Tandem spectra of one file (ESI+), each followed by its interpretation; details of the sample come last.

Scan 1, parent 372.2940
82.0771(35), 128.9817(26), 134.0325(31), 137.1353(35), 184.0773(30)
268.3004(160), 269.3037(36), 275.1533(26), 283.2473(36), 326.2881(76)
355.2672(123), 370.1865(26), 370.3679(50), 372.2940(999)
Best ion formula, uncertain: C21H42NO2S+. Eluted at 618 s.

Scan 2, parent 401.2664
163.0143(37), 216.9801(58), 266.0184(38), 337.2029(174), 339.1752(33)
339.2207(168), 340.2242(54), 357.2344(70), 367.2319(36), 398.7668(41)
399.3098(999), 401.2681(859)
Composition C23H38NaO4+; not identified further. Another ion of the same compound would help confirm this. Some main peaks are unassigned, so the spectrum may be mixed. Eluted at 580 s.

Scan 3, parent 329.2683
124.1210(130), 135.1161(209), 137.1285(103), 219.2164(175), 237.2235(999) (C16H29O+ (C3H8O3 lost))
238.2287(168), 256.7902(150), 257.1584(103), 269.2119(157) (C16H29O3+ (C3H8O lost)), 271.1628(110)
307.1489(116), 311.2573(517) (C19H35O3+ (H2O lost)), 327.3809(150), 329.2713(287) (precursor)
Tentatively the lipid MG 16:1 (C19H36O4, [M+H]+). Eluted at 560 s.

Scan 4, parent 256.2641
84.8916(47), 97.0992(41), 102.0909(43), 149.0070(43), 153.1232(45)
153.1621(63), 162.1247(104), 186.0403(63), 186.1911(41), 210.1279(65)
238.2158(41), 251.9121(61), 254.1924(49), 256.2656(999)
Best ion formula, uncertain: C16H34NO+. This scan alone may not settle the call. Eluted at 595 s.

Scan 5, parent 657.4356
163.1123(355) (C11H15O+), 219.1743(207) (C15H23O+), 259.1695(256) (C17H23O2+), 267.1234(718) (C14H19O5+), 323.1855(859) (C18H27O5+)
324.1883(150), 415.1765(202) (C23H27O7+), 433.1866(156) (C23H29O8+), 471.2374(168) (C27H35O7+), 489.2499(558) (C27H37O8+)
490.2500(142), 527.3008(292) (C31H43O7+), 545.3124(999) (C31H45O8+), 546.3157(283)
Tentatively CC(C)(C)c1cc(CCC(=O)OCC(CO)(CO)COC(=O)CCc2cc(C(C)(C)C)c(O)c(C(C)(C)C)c2)cc(C(C)(C)C)c1O or a related isomer (C39H60O8, [M+H]+). Likely class: Benzene and substituted derivatives. Eluted at 622 s.
Possible structures for C39H60O8 [M+H]+ (probability): CC(C)(C)c1cc(CCC(=O)OCC(CO)(CO)COC(=O)CCc2cc(C(C)(C)C)c(O)c(C(C)(C)C)c2)cc(C(C)(C)C)c1O (36%); CC(C)(C)c1cc(CCC(=O)OCC(C)(COC(=O)CCc2cc(C(C)(C)C)c(O)c(C(C)(C)C)c2)C(O)O)cc(C(C)(C)C)c1O (4%); not listed (60%)

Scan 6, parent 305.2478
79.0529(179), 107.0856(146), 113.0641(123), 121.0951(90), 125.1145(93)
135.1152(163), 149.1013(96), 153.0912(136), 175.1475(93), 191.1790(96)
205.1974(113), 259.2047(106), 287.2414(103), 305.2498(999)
Best ion formula, uncertain: C20H33O2+. Eluted at 610 s.

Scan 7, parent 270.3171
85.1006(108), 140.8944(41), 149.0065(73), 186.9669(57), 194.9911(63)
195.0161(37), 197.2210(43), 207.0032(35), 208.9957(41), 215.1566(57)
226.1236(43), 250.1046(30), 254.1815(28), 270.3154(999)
Best ion formula, uncertain: C18H40N+. This scan alone may not settle the call. Eluted at 552 s.

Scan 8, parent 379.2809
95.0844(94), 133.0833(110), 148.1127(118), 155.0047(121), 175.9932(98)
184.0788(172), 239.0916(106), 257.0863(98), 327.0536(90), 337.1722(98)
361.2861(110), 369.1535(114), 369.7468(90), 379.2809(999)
Best ion formula, uncertain: C21H40NaO4+. Possibly formed in the source. Eluted at 612 s.

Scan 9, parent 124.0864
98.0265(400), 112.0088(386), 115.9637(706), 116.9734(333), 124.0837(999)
Best ion formula, uncertain: C6H10N3+. This scan alone may not settle the call. Eluted at 602 s.

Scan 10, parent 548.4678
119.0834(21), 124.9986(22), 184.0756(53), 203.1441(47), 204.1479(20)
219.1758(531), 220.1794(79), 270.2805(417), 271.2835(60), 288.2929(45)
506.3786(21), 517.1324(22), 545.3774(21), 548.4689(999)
Formula candidates: C34H62NO4+ 0.73. Under C34H62NO4+: peaks explained: 270.2805 C17H36NO+, 219.1758 C15H23O+, 203.1441 C14H19O+, 184.0756 C12H10NO+. Eluted at 596 s.

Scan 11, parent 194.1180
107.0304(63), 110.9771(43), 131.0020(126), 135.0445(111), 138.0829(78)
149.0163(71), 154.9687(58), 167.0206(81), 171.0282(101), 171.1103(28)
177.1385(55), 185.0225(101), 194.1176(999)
Best ion formula, uncertain: C11H16NO2+. Eluted at 562 s.

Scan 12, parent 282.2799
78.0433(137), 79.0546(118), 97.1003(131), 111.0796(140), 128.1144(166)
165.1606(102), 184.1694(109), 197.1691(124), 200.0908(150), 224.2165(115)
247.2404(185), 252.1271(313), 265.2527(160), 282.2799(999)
Best ion formula, uncertain: C18H36NO+. Eluted at 604 s.

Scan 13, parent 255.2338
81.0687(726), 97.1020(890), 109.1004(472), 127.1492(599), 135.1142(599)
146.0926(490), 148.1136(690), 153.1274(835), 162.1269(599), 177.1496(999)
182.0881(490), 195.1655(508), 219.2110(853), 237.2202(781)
Composition C16H31O2+; not identified further. This scan alone may not settle the call. Eluted at 597 s.

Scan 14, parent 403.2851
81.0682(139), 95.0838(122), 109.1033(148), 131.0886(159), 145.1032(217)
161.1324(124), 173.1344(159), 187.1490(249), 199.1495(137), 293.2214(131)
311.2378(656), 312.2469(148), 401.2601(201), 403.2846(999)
Composition C25H39O4+; not identified further. Eluted at 571 s.

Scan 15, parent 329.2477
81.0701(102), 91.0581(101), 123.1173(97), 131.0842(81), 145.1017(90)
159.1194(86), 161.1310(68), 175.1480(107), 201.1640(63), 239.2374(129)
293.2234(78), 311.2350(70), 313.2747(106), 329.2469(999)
Composition C22H33O2+; not identified further. Eluted at 604 s.

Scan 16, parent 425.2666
85.0277(89) (C4H5O2+), 93.0864(7), 118.9240(6), 144.1005(8), 184.0715(22)
337.2089(7), 343.1720(10), 361.2093(7), 369.3014(8), 378.2134(9)
399.7750(14), 422.7523(14), 423.7645(39), 425.2668(999) (precursor)
Best ion formula, uncertain: C25H38NaO4+. Another ion of the same compound would help confirm this. Eluted at 571 s.

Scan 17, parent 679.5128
184.0729(240) (C9H12O4+•), 344.1952(44), 349.1668(61), 350.1811(45), 351.2510(999) (C19H36NaO4+)
352.2597(202), 377.1858(44), 516.2904(57), 530.8187(44), 554.7470(45)
572.2554(49), 631.4773(44), 676.4657(51), 677.4064(83)
Tentatively the lipid MG 16:1 (C19H36O4, [2M+Na]+). Another ion of the same compound would help confirm this. Eluted at 562 s.

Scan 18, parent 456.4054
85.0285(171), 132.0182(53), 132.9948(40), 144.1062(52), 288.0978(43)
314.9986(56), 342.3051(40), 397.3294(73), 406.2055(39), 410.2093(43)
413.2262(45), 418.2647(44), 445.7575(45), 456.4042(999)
Best ion formula, uncertain: C27H54NO4+. Eluted at 621 s.

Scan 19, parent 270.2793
83.0827(57), 98.1021(47), 136.9551(54), 148.9687(52), 166.9728(66)
191.9994(50), 200.0196(59), 213.8816(47), 218.9892(57), 223.1475(57)
228.2318(999) (C14H30NO+ (C3H6 lost)), 229.2395(135), 265.2506(87), 270.2798(475) (precursor)
Best ion formula, uncertain: C17H36NO+. Eluted at 612 s.
Possible structures for C17H35NO [M+H]+ (probability): N-(propan-2-yl)tetradecanamide, CCCCCCCCCCCCCC(=O)NC(C)C (8%); 12-methyl-N-propan-2-yltridecanamide, CC(C)CCCCCCCCCCC(=O)NC(C)C (5%); not listed (87%)

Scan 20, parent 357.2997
83.0844(105), 95.0851(110) (C7H11+), 97.0996(85), 109.0995(87), 122.1081(90)
135.1184(106), 149.1301(98), 163.1474(102), 247.2455(93), 265.2528(999) (C18H33O+ (C3H8O3 lost))
266.2548(118), 283.2704(122), 339.2892(343) (C21H39O3+ (H2O lost)), 340.2925(122)
Composition C21H41O4+; not identified further. This scan alone may not settle the call. Eluted at 614 s.

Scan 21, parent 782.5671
146.9817(62), 184.0743(999) (C5H15NO4P+), 185.0748(41), 723.4919(32), 780.5538(152)
782.5677(146) (precursor)
Best ion formula, uncertain: C44H81NO8P+. Likely class: Glycerophospholipids. Eluted at 586 s.

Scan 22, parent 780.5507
125.0013(76), 146.9825(185) (C2H5NaO4P+), 184.0740(999), 723.4953(50) (C39H73NaO8P+ (C3H7N lost)), 780.5529(214) (precursor)
Best ion formula, uncertain: C42H80NNaO8P+. Likely class: Glycerophospholipids. Eluted at 599 s.

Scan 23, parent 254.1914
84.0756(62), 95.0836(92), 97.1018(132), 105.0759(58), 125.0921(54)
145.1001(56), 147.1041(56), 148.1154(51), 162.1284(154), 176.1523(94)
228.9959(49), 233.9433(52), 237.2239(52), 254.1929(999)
Best ion formula, uncertain: C18H24N+. This scan alone may not settle the call. Eluted at 596 s.

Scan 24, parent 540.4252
108.8927(44), 169.0869(293) (C9H13O3+), 184.0745(98) (C9H12O4+•), 195.1529(56), 197.0818(56) (C10H13O4+)
223.0579(45), 270.2804(754) (C17H36NO+), 271.2858(193), 390.2664(57), 424.7566(47)
478.3381(63), 498.4861(90), 506.3675(78), 540.4282(999) (precursor)
Best ion formula, uncertain: C31H58NO6+. This scan alone may not settle the call. Eluted at 589 s.

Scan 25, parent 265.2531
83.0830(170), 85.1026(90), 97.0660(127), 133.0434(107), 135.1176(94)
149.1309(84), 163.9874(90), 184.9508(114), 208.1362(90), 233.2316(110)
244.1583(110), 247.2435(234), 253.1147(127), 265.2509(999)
Precursor loses H2O to 247.2435. Low-mass fragments fit 135.1176 C10H15+, 97.0660 C6H9O+. Eluted at 615 s.

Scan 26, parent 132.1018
86.0958(569) (C5H12N+ (CH2O2 lost)), 87.0984(123), 88.0756(71) (C4H10NO+ (C2H4O lost)), 97.0090(187), 111.0215(101)
116.9645(90), 132.1010(999) (precursor)
Tentatively Leucine, CC(C)CC(N)C(=O)O or a related isomer (C6H13NO2, [M+H]+). Likely class: Carboxylic acids and derivatives. This scan alone may not settle the call. Eluted at 604 s.
Possible structures for C6H13NO2 [M+H]+ (probability): Leucine, CC(C)CC(N)C(=O)O (58%); Isoleucine, CCC(C)C(N)C(=O)O (8%); not listed (34%)

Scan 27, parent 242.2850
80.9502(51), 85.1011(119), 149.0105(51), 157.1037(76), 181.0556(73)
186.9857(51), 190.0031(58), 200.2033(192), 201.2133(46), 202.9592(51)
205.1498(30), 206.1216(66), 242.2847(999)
Best ion formula, uncertain: C16H36N+. Eluted at 546 s.

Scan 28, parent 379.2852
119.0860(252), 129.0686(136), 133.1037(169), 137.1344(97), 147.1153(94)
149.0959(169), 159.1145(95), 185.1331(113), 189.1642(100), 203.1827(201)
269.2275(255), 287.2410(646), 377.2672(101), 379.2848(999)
Composition C23H39O4+; not identified further. This scan alone may not settle the call. Eluted at 575 s.

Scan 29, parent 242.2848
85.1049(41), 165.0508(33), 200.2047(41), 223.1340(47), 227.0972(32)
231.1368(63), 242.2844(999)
Best ion formula, uncertain: C16H36N+. Eluted at 619 s.

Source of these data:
Source: Mus musculus
Acquired on: Bruker impact HD (Q-TOF)
Preparation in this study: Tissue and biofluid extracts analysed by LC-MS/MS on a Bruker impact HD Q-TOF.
This injection: time: embryonic day 17.5; material: fetal liver; treatment: poly(I:C) (maternal immune stimulation)
Study: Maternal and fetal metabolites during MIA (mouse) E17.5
